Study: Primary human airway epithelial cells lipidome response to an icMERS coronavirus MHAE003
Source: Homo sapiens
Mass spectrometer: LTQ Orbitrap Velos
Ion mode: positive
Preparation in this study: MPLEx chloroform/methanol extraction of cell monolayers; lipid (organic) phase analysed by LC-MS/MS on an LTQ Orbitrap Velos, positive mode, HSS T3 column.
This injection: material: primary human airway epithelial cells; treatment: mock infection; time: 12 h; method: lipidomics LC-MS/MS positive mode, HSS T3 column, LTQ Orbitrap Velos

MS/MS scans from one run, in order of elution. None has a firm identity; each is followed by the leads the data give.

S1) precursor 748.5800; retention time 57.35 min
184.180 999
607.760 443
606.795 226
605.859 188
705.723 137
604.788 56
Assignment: Best ion formula, uncertain: C41H83NO8P+. This scan alone may not settle the call. Some main peaks are unassigned, so the spectrum may be mixed.

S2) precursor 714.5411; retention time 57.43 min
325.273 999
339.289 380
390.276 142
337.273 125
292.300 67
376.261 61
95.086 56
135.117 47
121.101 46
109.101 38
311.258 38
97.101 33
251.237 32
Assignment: Ion C40H77NO7P+, likely [M+H]+ of C40H76NO7P; structure open.

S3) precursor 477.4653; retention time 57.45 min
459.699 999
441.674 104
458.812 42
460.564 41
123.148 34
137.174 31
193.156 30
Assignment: Ion formula C32H61O2+; adduct and structure open. This scan alone may not settle the call. Some main peaks are unassigned, so the spectrum may be mixed.

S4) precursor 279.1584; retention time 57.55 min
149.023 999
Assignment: Tentatively Dibutyl phthalate, CCCCOC(=O)c1ccccc1C(=O)OCCCC or a related isomer (C16H22O4, [M+H]+).
Structure candidates for C16H22O4 [M+H]+, most likely first: Dibutyl phthalate, CCCCOC(=O)c1ccccc1C(=O)OCCCC, p=52%; Diisobutyl phthalate, CC(C)COC(=O)c1ccccc1C(=O)OCC(C)C, p=7%; MEHP, CCCCC(CC)COC(=O)c1ccccc1C(=O)O, p=5%; something else, p=36%

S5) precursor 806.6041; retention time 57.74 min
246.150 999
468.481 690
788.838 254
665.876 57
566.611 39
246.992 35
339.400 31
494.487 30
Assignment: Tentatively the lipid PE 42:4 (C47H86NO8P, [M+H-H2O]+). This scan alone may not settle the call.

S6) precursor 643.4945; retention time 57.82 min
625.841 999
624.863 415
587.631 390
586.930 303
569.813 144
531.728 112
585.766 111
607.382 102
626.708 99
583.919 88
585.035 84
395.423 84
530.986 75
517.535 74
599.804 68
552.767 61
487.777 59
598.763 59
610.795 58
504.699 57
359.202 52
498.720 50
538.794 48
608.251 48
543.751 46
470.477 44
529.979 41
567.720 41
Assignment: Best ion formula, uncertain: C40H67O6+. This scan alone may not settle the call.

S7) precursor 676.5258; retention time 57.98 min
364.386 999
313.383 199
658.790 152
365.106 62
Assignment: Ion formula C37H75NO7P+; adduct and structure open. This scan alone may not settle the call. Some main peaks are unassigned, so the spectrum may be mixed.

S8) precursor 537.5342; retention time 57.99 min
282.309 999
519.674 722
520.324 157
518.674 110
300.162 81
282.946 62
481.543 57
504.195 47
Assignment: Best ion formula, uncertain: C34H69N2O2+. This scan alone may not settle the call. Some main peaks are unassigned, so the spectrum may be mixed.

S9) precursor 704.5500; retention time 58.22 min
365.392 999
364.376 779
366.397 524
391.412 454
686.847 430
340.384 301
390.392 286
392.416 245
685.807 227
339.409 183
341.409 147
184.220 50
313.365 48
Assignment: Best ion formula, uncertain: C39H77NO7P+. The selected precursor is its M+2 isotope peak.

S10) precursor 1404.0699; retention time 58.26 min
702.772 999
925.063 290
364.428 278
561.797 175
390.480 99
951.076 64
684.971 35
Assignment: Best ion formula, uncertain: C78H153N2O14P2+. This ion alone may not settle the call. Some main peaks are unassigned, so the spectrum may be mixed.

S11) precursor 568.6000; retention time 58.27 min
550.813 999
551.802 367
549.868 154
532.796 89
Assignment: Reads as inorganic or metal-containing ion.

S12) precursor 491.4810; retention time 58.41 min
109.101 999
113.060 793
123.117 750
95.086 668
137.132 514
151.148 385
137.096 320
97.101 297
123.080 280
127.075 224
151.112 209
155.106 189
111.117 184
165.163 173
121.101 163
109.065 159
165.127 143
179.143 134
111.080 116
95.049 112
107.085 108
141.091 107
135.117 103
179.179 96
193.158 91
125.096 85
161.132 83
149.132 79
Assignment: Best ion formula, uncertain: C33H63O2+.

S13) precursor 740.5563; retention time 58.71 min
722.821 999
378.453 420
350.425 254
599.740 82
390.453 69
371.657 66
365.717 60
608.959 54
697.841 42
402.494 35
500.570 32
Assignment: Best ion formula, uncertain: C42H79NO7P+. Some main peaks are unassigned, so the spectrum may be mixed.

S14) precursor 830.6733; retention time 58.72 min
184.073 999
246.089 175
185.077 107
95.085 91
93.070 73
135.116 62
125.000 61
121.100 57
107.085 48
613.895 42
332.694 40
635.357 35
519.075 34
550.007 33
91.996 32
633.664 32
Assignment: Fragments with one fitting formula: 95.085 C7H11+, 93.070 C7H9+.

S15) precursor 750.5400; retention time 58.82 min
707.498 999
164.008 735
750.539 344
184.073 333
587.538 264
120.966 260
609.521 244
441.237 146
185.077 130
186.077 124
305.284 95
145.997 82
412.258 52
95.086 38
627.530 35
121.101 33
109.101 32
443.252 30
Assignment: Losses from the precursor: C2H8NO4P to 609.521. Best ion formula, uncertain: C41H78NNaO7P+. This scan alone may not settle the call.
